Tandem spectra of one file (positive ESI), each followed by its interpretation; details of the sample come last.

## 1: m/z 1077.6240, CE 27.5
784.7043 <2>
741.9452 <3>
602.7145 <3>
559.2977 <7>
558.2952 <7>
545.3354 <3>
520.3428 <3>
500.2273 <11>
499.2227 <16>
487.4499 <3>
483.2532 <4>
184.0737 <17>
105.1106 <5>
104.1073 <100> C5H14NO+
91.9520 <7>
89.0596 <2>
86.0967 <13> C5H12N+
-> Tentative composition C52H100KN2O14P2+. Another ion of the same compound would help confirm this. Estimated probability 0.65. It comes off at 2.7 min.

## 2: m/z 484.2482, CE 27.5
484.2516 <59> precursor
469.9758 <5>
466.3193 <12>
338.2767 <12>
336.8296 <6>
195.0499 <5>
186.0786 <24>
185.0775 <49>
184.0740 <100> C5H15NO4P+
148.8541 <5>
147.9854 <6>
146.9817 <27>
142.1855 <4>
108.0439 <4> C6H6NO+
106.1123 <4>
105.1105 <27>
104.1073 <82> C5H14NO+
91.9496 <17>
86.0965 <6> C5H12N+
-> Tentative composition C24H39NO7P+. Possibly formed in the source. Estimated probability 0.56. It comes off at 2.7 min.

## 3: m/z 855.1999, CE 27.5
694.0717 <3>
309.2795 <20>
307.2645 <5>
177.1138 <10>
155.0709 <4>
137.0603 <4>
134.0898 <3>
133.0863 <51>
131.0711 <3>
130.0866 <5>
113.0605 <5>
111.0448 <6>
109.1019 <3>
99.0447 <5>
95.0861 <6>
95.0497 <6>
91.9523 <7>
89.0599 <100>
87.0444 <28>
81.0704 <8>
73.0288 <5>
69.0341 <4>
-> By mass alone: 95.0861 C7H11+, 89.0599 C4H9O2+, 87.0444 C4H7O2+, 81.0704 C6H9+, 73.0288 C3H5O2+. Often a marker: 89.0599 (polyethylene glycol unit); isomers are possible. The spectrum may be mixed. It comes off at 2.7 min.

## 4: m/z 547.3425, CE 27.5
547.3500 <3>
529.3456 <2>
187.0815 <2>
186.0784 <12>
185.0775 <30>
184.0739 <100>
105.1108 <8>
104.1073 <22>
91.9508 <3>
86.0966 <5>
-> By mass alone: 104.1073 C5H14NO+, 86.0966 C5H12N+. Often a marker: 104.1073 (choline); isomers are possible. It comes off at 2.7 min.

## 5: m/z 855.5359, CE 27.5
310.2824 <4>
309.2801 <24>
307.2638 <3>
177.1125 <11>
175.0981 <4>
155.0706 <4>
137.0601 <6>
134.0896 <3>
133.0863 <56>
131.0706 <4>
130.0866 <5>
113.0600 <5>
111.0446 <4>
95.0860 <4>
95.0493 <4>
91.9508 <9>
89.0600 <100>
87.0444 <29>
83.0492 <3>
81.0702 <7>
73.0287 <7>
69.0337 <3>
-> By mass alone: 89.0600 C4H9O2+, 87.0444 C4H7O2+, 81.0702 C6H9+, 73.0287 C3H5O2+. Often a marker: 89.0600 (polyethylene glycol unit); isomers are possible. The spectrum may be mixed. It comes off at 2.7 min.

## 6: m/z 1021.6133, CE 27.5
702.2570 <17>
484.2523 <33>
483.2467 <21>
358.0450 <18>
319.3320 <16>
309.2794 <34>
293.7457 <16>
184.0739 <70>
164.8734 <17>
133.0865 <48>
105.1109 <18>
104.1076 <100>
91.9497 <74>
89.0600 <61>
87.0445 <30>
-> By mass alone: 104.1076 C5H14NO+, 89.0600 C4H9O2+, 87.0445 C4H7O2+. Often a marker: 104.1076 (choline), 89.0600 (polyethylene glycol unit); isomers are possible. It comes off at 2.7 min.

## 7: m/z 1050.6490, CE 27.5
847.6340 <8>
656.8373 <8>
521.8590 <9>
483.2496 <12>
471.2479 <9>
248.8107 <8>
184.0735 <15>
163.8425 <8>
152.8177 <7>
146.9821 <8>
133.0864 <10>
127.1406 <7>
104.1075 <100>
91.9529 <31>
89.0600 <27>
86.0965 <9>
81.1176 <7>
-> By mass alone: 104.1075 C5H14NO+, 89.0600 C4H9O2+, 86.0965 C5H12N+. Often a marker: 104.1075 (choline), 89.0600 (polyethylene glycol unit); isomers are possible. It comes off at 2.7 min.

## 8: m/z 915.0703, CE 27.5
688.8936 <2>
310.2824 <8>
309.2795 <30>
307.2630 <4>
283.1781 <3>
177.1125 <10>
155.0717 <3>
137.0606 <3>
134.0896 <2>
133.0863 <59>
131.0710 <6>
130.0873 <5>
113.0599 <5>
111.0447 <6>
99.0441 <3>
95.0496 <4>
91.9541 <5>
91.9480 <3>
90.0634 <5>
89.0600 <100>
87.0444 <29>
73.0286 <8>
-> By mass alone: 89.0600 C4H9O2+, 87.0444 C4H7O2+, 73.0286 C3H5O2+. Often a marker: 89.0600 (polyethylene glycol unit); isomers are possible. The spectrum may be mixed. It comes off at 2.7 min.

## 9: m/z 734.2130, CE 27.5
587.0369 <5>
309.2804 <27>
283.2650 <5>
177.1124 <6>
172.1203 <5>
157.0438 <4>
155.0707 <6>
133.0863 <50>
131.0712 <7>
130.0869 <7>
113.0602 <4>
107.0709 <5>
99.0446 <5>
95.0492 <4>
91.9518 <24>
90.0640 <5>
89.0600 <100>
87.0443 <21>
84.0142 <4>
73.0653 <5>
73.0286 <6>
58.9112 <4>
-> By mass alone: 107.0709 C4H11O3+, 89.0600 C4H9O2+, 87.0443 C4H7O2+, 73.0286 C3H5O2+. Often a marker: 89.0600 (polyethylene glycol unit); isomers are possible. Tentative formulas, best first: C30H40NO20+ (score 0.15, explains 79%). The spectrum may be mixed. It comes off at 2.7 min.

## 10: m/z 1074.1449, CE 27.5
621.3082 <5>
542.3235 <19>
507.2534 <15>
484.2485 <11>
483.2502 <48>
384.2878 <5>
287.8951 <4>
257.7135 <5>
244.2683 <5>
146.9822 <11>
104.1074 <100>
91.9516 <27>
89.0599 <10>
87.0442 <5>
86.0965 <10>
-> By mass alone: 104.1074 C5H14NO+, 89.0599 C4H9O2+, 86.0965 C5H12N+. Often a marker: 104.1074 (choline); isomers are possible. The spectrum may be mixed. It comes off at 2.7 min.

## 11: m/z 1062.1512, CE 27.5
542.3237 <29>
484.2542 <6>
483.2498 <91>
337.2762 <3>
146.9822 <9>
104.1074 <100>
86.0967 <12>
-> By mass alone: 104.1074 C5H14NO+, 86.0967 C5H12N+. Often a marker: 104.1074 (choline); isomers are possible. The spectrum may be mixed. It comes off at 2.8 min.

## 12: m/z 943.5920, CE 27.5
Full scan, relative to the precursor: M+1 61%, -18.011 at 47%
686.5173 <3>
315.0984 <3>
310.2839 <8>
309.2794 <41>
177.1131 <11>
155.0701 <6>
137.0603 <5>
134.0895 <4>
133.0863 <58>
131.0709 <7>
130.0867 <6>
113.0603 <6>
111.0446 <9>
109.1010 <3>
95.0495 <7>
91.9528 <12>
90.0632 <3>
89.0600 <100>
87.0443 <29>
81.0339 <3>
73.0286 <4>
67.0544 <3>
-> By mass alone: 89.0600 C4H9O2+, 87.0443 C4H7O2+. Often a marker: 89.0600 (polyethylene glycol unit); isomers are possible. It comes off at 2.8 min.

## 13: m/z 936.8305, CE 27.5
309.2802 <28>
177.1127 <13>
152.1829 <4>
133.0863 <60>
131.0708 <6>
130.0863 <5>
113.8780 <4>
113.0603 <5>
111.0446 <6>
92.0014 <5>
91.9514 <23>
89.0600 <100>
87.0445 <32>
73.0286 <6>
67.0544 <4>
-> By mass alone: 89.0600 C4H9O2+, 87.0445 C4H7O2+, 73.0286 C3H5O2+. Often a marker: 89.0600 (polyethylene glycol unit); isomers are possible. It comes off at 2.8 min.

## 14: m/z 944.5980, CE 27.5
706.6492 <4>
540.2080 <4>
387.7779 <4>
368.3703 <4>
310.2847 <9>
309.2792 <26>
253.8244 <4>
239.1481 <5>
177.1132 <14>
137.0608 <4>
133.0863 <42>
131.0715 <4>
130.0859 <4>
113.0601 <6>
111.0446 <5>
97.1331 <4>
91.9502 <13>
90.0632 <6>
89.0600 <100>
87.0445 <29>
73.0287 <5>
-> By mass alone: 89.0600 C4H9O2+, 87.0445 C4H7O2+. Often a marker: 89.0600 (polyethylene glycol unit); isomers are possible. It comes off at 2.8 min.

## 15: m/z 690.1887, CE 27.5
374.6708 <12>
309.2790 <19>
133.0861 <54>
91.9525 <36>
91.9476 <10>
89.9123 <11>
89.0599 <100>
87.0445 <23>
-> By mass alone: 89.0599 C4H9O2+, 87.0445 C4H7O2+. Often a marker: 89.0599 (polyethylene glycol unit); isomers are possible. It comes off at 2.8 min.

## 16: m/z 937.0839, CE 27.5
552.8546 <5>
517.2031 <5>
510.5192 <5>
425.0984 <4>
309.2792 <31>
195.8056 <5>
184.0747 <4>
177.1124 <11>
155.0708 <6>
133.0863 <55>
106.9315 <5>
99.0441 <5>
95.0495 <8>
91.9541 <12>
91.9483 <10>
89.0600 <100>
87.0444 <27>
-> By mass alone: 89.0600 C4H9O2+, 87.0444 C4H7O2+. Often a marker: 89.0600 (polyethylene glycol unit); isomers are possible. The spectrum may be mixed. It comes off at 2.8 min.

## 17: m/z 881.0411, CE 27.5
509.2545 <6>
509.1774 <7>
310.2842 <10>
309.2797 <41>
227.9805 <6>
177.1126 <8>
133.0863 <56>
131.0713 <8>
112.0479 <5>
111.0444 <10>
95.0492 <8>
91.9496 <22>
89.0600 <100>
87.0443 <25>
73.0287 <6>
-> By mass alone: 131.0713 C6H11O3+, 89.0600 C4H9O2+, 87.0443 C4H7O2+, 73.0287 C3H5O2+. Often a marker: 89.0600 (polyethylene glycol unit); isomers are possible. It comes off at 2.8 min.

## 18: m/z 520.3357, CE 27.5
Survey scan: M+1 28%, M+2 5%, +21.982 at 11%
520.3409 <8> precursor
502.3310 <6> C26H49NO6P+ loss of H2O
184.0740 <100> C5H15NO4P+
104.1074 <74> C5H14NO+
86.0967 <8> C5H12N+
60.0811 <2>
-> Tentatively the lipid LPC 18:2 (C26H50NO7P, [M+H]+). Estimated probability 0.66. It comes off at 2.9 min.

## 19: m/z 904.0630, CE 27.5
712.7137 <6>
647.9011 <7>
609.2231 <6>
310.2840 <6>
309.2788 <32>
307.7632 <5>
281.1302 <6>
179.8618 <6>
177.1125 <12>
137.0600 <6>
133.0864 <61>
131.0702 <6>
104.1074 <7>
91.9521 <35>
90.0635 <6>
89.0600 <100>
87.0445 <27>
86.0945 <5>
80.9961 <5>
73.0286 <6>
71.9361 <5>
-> By mass alone: 104.1074 C5H14NO+, 89.0600 C4H9O2+, 87.0445 C4H7O2+, 73.0286 C3H5O2+. Often a marker: 89.0600 (polyethylene glycol unit); isomers are possible. It comes off at 2.9 min.

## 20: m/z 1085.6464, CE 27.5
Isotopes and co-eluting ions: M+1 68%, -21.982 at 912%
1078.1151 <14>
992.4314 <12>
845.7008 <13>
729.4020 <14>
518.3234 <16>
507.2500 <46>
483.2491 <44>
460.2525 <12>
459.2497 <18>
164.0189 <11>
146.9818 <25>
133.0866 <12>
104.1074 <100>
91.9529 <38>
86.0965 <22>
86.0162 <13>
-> By mass alone: 104.1074 C5H14NO+, 86.0965 C5H12N+. Often a marker: 104.1074 (choline), 86.0965 (leucine or isoleucine immonium); isomers are possible. It comes off at 2.9 min.

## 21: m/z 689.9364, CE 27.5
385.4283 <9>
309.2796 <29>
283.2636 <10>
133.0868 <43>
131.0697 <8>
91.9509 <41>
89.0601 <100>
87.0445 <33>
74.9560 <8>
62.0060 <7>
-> By mass alone: 89.0601 C4H9O2+, 87.0445 C4H7O2+. Often a marker: 89.0601 (polyethylene glycol unit); isomers are possible. The spectrum may be mixed. It comes off at 2.9 min.

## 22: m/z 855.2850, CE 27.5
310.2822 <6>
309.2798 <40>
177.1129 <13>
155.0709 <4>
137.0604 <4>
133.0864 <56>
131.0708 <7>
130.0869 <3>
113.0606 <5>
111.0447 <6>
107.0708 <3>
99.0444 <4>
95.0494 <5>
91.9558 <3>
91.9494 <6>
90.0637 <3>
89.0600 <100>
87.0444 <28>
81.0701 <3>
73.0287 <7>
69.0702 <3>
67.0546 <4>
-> By mass alone: 113.0606 C6H9O2+, 89.0600 C4H9O2+, 87.0444 C4H7O2+, 73.0287 C3H5O2+. Often a marker: 89.0600 (polyethylene glycol unit); isomers are possible. The spectrum may be mixed. It comes off at 2.9 min.

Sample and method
Acquired on: Thermo Q Exactive Orbitrap
Run type: pooled QC
Sample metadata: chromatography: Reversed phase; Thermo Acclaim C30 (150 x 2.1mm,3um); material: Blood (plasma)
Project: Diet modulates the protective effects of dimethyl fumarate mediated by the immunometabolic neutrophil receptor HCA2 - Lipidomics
